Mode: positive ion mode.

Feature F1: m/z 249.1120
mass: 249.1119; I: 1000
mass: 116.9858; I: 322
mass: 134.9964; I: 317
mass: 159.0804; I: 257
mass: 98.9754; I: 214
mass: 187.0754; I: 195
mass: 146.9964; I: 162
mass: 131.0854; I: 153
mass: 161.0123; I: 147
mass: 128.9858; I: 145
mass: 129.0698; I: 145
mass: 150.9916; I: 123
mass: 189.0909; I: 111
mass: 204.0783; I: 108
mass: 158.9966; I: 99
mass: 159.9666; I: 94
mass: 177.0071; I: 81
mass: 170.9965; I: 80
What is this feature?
Tentative composition C14H17O4+. RT 8.1 min.

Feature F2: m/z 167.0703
mass: 167.0703; I: 1000; id: precursor
mass: 121.1012; I: 538
mass: 84.9598; I: 400
mass: 107.0856; I: 305
mass: 93.0699; I: 295; id: C7H9+ loss of C2H2O3
mass: 79.0544; I: 193; id: C6H7+ loss of C3H4O3
mass: 125.0597; I: 167; id: C7H9O2+ loss of C2H2O
mass: 107.0491; I: 163; id: C7H7O+ loss of C2H4O2
mass: 102.9702; I: 162
mass: 120.9808; I: 145
mass: 81.0702; I: 145; id: C6H9+ loss of C3H2O3
mass: 149.0959; I: 134
mass: 123.0441; I: 112; id: C7H7O2+ loss of C2H4O
mass: 109.0649; I: 111; id: C7H9O+ loss of C2H2O2
mass: 121.0650; I: 97; id: C8H9O+ loss of CH2O2
mass: 95.0491; I: 91; id: C6H7O+ loss of C3H4O2
mass: 91.0542; I: 91; id: C7H7+ loss of C2H4O3
mass: 121.0839; I: 90
Annotation?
Likely formula C9H10O3 ([M+H]+, ion C9H11O3+). RT 8.1 min.

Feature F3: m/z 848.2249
mass: 97.0285; I: 1000; id: C5H5O2+
mass: 303.0496; I: 731; id: C15H11O7+
mass: 400.1242; I: 294; id: C17H22NO10+
mass: 220.0607; I: 287; id: C11H10NO4+
mass: 124.0394; I: 112; id: C6H6NO2+
mass: 106.0288; I: 94; id: C6H4NO+
mass: 85.0286; I: 86; id: C4H5O2+
mass: 238.0709; I: 72; id: C11H12NO5+
mass: 249.1119; I: 62; id: C14H17O4+
mass: 71.0495; I: 47; id: C4H7O+
mass: 384.1300; I: 31
mass: 366.1190; I: 20
mass: 129.0551; I: 18
mass: 83.0493; I: 17
mass: 256.0814; I: 16
mass: 447.3475; I: 15
mass: 254.0650; I: 13
mass: 196.0605; I: 10
Annotation?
Tentative composition C38H42NO21+. RT 8.5 min.

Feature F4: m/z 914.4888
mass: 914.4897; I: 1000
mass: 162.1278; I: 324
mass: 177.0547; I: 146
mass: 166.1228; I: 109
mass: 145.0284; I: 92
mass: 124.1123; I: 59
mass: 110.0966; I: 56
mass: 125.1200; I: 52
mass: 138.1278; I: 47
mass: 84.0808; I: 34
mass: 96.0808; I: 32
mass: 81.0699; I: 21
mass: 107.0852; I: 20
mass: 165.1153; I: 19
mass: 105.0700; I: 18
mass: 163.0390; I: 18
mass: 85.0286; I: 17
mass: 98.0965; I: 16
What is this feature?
Low-mass fragments fit 166.1228 C10H16NO+, 162.1278 C11H16N+, 138.1278 C9H16N+, 124.1123 C8H14N+, 110.0966 C7H12N+, 107.0852 C8H11+, 105.0700 C8H9+, 98.0965 C6H12N+, 96.0808 C6H10N+, 85.0286 C4H5O2+, 84.0808 C5H10N+, 81.0699 C6H9+. No formula scored well. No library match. RT 8.6 min.

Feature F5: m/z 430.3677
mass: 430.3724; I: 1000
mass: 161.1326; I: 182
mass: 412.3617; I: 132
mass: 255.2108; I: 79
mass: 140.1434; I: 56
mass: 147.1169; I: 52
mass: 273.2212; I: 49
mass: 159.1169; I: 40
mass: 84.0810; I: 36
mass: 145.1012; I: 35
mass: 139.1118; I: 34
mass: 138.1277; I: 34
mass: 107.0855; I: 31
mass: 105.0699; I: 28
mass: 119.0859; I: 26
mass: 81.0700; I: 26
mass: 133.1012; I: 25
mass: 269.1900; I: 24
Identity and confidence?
Low-mass fragments fit 161.1326 C12H17+, 159.1169 C12H15+, 147.1169 C11H15+, 145.1012 C11H13+, 140.1434 C9H18N+, 139.1118 C9H15O+, 138.1277 C9H16N+, 133.1012 C10H13+, 119.0859 C9H11+, 107.0855 C8H11+, 105.0699 C8H9+, 84.0810 C5H10N+, 81.0700 C6H9+. No formula scored well. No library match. RT 8.7 min.

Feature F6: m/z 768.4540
mass: 768.4533; I: 1000; id: precursor
mass: 161.1326; I: 216; id: C12H17+
mass: 85.0285; I: 198; id: C4H5O2+
mass: 255.2107; I: 139; id: C19H27+
mass: 127.0390; I: 108; id: C6H7O3+
mass: 147.1168; I: 93; id: C11H15+
mass: 126.1278; I: 90; id: C8H16N+
mass: 70.0654; I: 89; id: C4H8N+
mass: 750.4413; I: 85; id: C40H64NO12+ loss of H2O
mass: 97.0285; I: 83; id: C5H5O2+
mass: 105.0700; I: 76; id: C8H9+
mass: 109.0284; I: 68; id: C6H5O2+
mass: 114.0914; I: 65; id: C6H12NO+
mass: 124.1122; I: 60; id: C8H14N+
mass: 159.1170; I: 56; id: C12H15+
mass: 145.1013; I: 52; id: C11H13+
mass: 81.0337; I: 49; id: C5H5O+
mass: 173.1323; I: 47; id: C13H17+
Best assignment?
Tentative composition C40H66NO13+. RT 8.7 min.

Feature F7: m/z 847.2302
mass: 303.0494; I: 1000; id: C15H11O7+
mass: 97.0285; I: 553; id: C5H5O2+
mass: 105.0335; I: 115; id: C7H5O+
mass: 85.0285; I: 61; id: C4H5O2+
mass: 71.0495; I: 30
mass: 365.1227; I: 20
mass: 447.3465; I: 20
mass: 345.0608; I: 16
mass: 83.0492; I: 16
mass: 129.0548; I: 16
mass: 237.0764; I: 14
mass: 95.0492; I: 14
mass: 304.0532; I: 13
mass: 229.0494; I: 13
mass: 257.0439; I: 13
mass: 111.0441; I: 12
mass: 219.0653; I: 11
Which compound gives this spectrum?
Tentatively CC1OC(OCC2OC(Oc3c(-c4ccc(O)c(O)c4)oc4cc(O)cc(O)c4c3=O)C(OC3OCC(O)(COC(=O)c4ccccc4)C3O)C(O)C2O)C(O)C(O)C1O or a related isomer (C39H42O21, [M+H]+). Class: Flavonoids. RT 9.0 min.
Structure candidates for C39H42O21 [M+H]+, most likely first: CC1OC(OCC2OC(Oc3c(-c4ccc(O)c(O)c4)oc4cc(O)cc(O)c4c3=O)C(OC3OCC(O)(COC(=O)c4ccccc4)C3O)C(O)C2O)C(O)C(O)C1O, p=0.42; other, p=0.58

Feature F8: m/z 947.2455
mass: 207.0654; I: 1000; id: C11H11O4+
mass: 639.1348; I: 1000; id: C31H27O15+
mass: 97.0285; I: 745; id: C5H5O2+
mass: 301.0338; I: 685; id: C15H9O7+
mass: 273.0391; I: 336; id: C14H9O6+
mass: 175.0390; I: 327; id: C10H7O3+
mass: 313.0338; I: 288; id: C16H9O7+
mass: 167.0705; I: 276; id: C9H11O3+
mass: 353.0292; I: 227
mass: 85.0285; I: 212; id: C4H5O2+
mass: 327.0496; I: 170; id: C17H11O7+
mass: 71.0495; I: 163; id: C4H7O+
mass: 245.0442; I: 163; id: C13H9O5+
mass: 485.0718; I: 159; id: C23H17O12+
mass: 479.0972; I: 145; id: C25H19O10+
mass: 621.1223; I: 125; id: C31H25O14+
mass: 371.0396; I: 113; id: C18H11O9+
mass: 147.0441; I: 109; id: C9H7O2+
Which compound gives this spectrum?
Tentative composition C43H47O24+. RT 9.0 min.

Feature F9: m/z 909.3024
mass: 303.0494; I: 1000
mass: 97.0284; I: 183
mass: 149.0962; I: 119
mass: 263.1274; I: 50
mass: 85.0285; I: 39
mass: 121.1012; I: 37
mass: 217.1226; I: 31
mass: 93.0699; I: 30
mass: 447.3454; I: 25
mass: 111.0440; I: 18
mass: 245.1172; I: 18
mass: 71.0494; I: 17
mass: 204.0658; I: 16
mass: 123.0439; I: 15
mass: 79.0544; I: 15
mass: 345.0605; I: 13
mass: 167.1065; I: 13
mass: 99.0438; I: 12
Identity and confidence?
Low-mass fragments fit 149.0962 C10H13O+, 97.0284 C5H5O2+. No formula scored well. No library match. RT 9.0 min.

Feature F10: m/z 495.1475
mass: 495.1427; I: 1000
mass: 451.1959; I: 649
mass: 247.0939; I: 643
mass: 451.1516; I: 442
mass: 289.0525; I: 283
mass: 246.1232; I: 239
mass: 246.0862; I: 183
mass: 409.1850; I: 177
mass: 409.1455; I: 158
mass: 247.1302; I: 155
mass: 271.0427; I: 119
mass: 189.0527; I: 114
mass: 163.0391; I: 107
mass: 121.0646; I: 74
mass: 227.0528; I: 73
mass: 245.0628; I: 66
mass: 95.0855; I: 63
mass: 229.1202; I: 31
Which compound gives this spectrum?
Low-mass fragments fit 121.0646 C8H9O+, 95.0855 C7H11+. No formula scored well. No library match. RT 9.2 min.

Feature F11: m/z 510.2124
mass: 177.0548; I: 1000; id: C10H9O3+ feruloyl acylium
mass: 201.0547; I: 490; id: C12H9O3+
mass: 121.0649; I: 467; id: C8H9O+
mass: 145.0285; I: 410; id: C9H5O2+
mass: 312.1225; I: 224; id: C18H18NO4+
mass: 137.0598; I: 132; id: C8H9O2+
mass: 192.0657; I: 117; id: C10H10NO3+
mass: 462.1911; I: 106; id: C27H28NO6+ loss of CH4O2
mass: 325.1071; I: 105; id: C19H17O5+
mass: 147.0441; I: 104; id: C9H7O2+ coumaroyl acylium
mass: 355.1177; I: 100; id: C20H19O6+
mass: 119.0492; I: 85; id: C8H7O+
mass: 91.0543; I: 78; id: C7H7+ benzyl/tropylium
mass: 93.0699; I: 68; id: C7H9+
mass: 117.0335; I: 66; id: C8H5O+
mass: 175.0392; I: 65; id: C10H7O3+
mass: 314.1382; I: 65; id: C18H20NO4+
mass: 133.0285; I: 62; id: C8H5O2+
What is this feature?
Likely Erythro-canabisine H, COc1cc(C(O)C(CO)Oc2ccc(C=CC(=O)NCCc3ccc(O)cc3)cc2OC)ccc1O (C28H31NO8, [M+H]+). Class: Lignan glycosides. RT 9.2 min.
Structure candidates for C28H31NO8 [M+H]+, most likely first: Erythro-canabisine H, COc1cc(C(O)C(CO)Oc2ccc(C=CC(=O)NCCc3ccc(O)cc3)cc2OC)ccc1O, p=0.74; other, p=0.26

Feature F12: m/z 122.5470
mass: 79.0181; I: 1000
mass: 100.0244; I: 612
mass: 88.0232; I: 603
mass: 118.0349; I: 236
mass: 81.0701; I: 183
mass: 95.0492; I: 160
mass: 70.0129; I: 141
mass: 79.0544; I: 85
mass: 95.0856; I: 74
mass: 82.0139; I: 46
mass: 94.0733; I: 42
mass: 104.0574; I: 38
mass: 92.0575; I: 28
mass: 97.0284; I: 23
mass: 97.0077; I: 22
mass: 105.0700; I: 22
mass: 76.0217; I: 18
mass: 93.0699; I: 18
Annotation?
No formula scored well. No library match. RT 9.3 min.

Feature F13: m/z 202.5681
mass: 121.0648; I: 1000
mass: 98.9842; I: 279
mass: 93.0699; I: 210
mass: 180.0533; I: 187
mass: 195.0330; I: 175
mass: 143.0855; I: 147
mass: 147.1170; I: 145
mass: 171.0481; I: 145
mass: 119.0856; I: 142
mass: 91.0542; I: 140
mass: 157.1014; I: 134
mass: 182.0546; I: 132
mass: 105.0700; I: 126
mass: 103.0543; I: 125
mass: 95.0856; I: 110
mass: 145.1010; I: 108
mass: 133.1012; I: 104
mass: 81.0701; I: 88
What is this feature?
No formula scored well. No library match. RT 9.4 min.

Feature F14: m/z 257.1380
mass: 240.1958; I: 1000
mass: 95.0855; I: 946; id: C7H11+
mass: 81.0700; I: 899; id: C6H9+
mass: 137.0961; I: 859; id: C9H13O+
mass: 109.1012; I: 832; id: C8H13+
mass: 165.0911; I: 453; id: C10H13O2+ loss of C3H8O3
mass: 257.1379; I: 280; id: precursor
mass: 145.1011; I: 255; id: C11H13+
mass: 85.0649; I: 207; id: C5H9O+
mass: 147.1167; I: 203; id: C11H15+
mass: 121.1012; I: 180; id: C9H13+
mass: 194.1903; I: 178
mass: 119.0855; I: 147; id: C9H11+
mass: 165.1273; I: 134; id: C11H17O+ loss of C2H4O4
mass: 93.0699; I: 134; id: C7H9+
mass: 83.0857; I: 126; id: C6H11+
mass: 131.0855; I: 125; id: C10H11+
mass: 79.0545; I: 114; id: C6H7+
Annotation?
Ion formula C13H21O5+; adduct and structure open. This ion alone may not settle the call. RT 9.7 min.

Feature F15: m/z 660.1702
mass: 145.0608; I: 1000; id: C5H9N2O3+
mass: 264.0322; I: 288; id: C12H10NO4S+
mass: 70.0290; I: 156; id: C3H4NO+
mass: 211.0715; I: 149; id: C9H11N2O4+
mass: 195.0109; I: 147; id: C9H7O3S+
mass: 199.0714; I: 99; id: C8H11N2O4+
mass: 393.0757; I: 88; id: C17H17N2O7S+
mass: 236.0377; I: 86; id: C11H10NO3S+
mass: 207.0113; I: 80; id: C10H7O3S+
mass: 179.0160; I: 73; id: C9H7O2S+
mass: 194.0273; I: 68; id: C9H8NO2S+
mass: 76.0395; I: 58; id: C2H6NO2+
mass: 130.0502; I: 56; id: C5H8NO3+
mass: 153.0659; I: 54; id: C7H9N2O2+
mass: 99.0552; I: 52; id: C4H7N2O+
mass: 585.1399; I: 50; id: C24H29N2O13S+ loss of C2H5NO2
mass: 660.1753; I: 46; id: precursor
mass: 163.0390; I: 46; id: C9H7O3+
Identity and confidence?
Likely formula C26H33N3O15S ([M+H]+, ion C26H34N3O15S+). Class: Carboxylic acids and derivatives. RT 9.9 min.

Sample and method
Species: Solanum lycopersicum
MS platform: Q Exactive
Material: Stem
Method: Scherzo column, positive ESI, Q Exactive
Extract: methanol-water (1:1)
Title: Tomato Endophyte Positive Mode
